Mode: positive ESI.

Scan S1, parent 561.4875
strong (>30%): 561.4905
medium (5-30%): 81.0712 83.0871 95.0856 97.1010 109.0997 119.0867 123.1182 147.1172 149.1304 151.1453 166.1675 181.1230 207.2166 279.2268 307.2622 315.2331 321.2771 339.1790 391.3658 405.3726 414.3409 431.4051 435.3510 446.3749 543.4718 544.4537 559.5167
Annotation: Ion formula probably C36H65O4+. RT 6.5 min.

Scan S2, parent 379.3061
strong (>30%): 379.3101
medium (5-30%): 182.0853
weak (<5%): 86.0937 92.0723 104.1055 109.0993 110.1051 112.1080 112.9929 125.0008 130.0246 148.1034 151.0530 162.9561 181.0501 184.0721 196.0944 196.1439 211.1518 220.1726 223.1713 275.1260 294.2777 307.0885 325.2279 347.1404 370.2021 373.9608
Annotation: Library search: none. Formula: undetermined. RT 6.4 min.

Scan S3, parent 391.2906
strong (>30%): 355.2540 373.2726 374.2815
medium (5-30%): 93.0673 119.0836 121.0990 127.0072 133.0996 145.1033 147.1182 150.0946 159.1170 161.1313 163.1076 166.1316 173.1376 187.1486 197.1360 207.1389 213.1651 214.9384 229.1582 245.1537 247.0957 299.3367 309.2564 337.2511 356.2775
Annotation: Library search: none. Formula: undetermined. Low-mass fragments fit 163.1076 C6H15N2O3+, 159.1170 C12H15+. RT 5.5 min.

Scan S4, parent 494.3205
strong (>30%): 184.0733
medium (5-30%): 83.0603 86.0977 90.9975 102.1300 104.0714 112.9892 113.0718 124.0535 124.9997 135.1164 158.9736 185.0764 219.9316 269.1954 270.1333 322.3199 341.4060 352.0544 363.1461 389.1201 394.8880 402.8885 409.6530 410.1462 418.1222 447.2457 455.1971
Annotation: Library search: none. Formula: undetermined. Low-mass fragments fit 135.1164 C10H15+, 83.0603 C4H7N2+. RT 5.7 min.

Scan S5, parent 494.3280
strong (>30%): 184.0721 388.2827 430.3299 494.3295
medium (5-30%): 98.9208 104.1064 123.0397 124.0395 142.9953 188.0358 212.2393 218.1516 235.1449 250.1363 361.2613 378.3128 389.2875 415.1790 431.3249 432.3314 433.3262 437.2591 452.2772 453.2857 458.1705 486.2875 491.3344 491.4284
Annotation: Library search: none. Formula: undetermined. Low-mass fragments fit 124.0395 C6H6NO2+, 104.1064 C5H14NO+. Often a marker: 104.1064 (choline); isomers are possible. RT 7.0 min.

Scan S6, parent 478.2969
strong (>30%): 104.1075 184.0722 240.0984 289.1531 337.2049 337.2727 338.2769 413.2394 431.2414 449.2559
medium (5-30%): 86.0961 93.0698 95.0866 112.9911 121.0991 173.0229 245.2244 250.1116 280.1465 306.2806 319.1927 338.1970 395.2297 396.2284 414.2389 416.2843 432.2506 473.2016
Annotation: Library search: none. Formula: undetermined. Low-mass fragments fit 104.1075 C5H14NO+, 93.0698 C7H9+, 86.0961 C5H12N+. Often a marker: 104.1075 (choline); isomers are possible. RT 6.0 min.

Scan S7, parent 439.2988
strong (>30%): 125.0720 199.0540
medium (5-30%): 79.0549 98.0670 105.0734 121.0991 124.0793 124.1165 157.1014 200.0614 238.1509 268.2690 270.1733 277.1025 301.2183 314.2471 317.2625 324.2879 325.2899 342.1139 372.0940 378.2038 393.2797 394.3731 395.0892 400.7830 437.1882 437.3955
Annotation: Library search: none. Formula: undetermined. Low-mass fragments fit 157.1014 C12H13+, 79.0549 C6H7+. RT 6.9 min.

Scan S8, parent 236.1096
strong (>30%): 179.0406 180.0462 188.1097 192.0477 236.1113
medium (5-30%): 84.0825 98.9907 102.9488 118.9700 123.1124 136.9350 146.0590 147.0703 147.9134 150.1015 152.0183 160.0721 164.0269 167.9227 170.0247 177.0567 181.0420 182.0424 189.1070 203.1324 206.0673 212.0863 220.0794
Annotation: Ion formula probably C13H18NOS+. This spectrum alone may not be enough to confirm it. RT 5.8 min.

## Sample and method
Mass spectrometer: maXis
Method: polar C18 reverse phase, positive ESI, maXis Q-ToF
Run type: medium control
Time: 72 h anaerobic incubation
Extract: methanol
Project: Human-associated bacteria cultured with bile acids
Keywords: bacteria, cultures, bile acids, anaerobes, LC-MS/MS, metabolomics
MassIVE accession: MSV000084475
